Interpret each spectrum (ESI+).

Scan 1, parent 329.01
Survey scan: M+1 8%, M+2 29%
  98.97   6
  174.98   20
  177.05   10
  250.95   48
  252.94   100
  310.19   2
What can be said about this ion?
Reads as inorganic or metal-containing ion. This scan alone may not settle the call. Retention 2181 s. Energy setting: 35.

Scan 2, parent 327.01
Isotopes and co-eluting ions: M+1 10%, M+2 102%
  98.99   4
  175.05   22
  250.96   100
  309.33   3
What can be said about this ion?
Reads as inorganic or metal-containing ion. This scan alone may not settle the call. Retention 2181 s. Energy setting: 35.

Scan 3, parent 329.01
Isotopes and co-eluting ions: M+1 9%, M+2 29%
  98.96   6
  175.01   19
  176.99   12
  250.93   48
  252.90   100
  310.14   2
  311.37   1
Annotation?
Reads as inorganic or metal-containing ion. Retention 2183 s. Energy setting: 35.

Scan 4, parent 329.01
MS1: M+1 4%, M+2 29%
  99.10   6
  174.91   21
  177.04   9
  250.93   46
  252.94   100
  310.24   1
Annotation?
Reads as inorganic or metal-containing ion. This scan alone may not settle the call. Retention 2179 s. Energy setting: 35.

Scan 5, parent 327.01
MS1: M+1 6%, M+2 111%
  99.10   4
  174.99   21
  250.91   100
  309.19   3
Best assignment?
Reads as inorganic or metal-containing ion. This scan alone may not settle the call. Retention 2179 s. Energy setting: 35.

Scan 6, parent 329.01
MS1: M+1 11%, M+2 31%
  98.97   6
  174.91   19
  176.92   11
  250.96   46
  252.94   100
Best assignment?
Reads as inorganic or metal-containing ion. This scan alone may not settle the call. Retention 2177 s. Energy setting: 35.

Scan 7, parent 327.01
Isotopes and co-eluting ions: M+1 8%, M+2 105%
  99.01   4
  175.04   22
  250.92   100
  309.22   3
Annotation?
Reads as inorganic or metal-containing ion. This scan alone may not settle the call. Retention 2184 s. Energy setting: 35.

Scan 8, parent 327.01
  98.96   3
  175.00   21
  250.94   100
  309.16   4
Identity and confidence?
Reads as inorganic or metal-containing ion. Retention 2182 s. Energy setting: 35.

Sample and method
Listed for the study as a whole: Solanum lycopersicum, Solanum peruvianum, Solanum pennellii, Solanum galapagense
Acquired on: LTQ-FT (Thermo Fisher Scientific)
This injection: cultivar: LA0372; organism: Solanum peruvianum; tissue: fruit
Title: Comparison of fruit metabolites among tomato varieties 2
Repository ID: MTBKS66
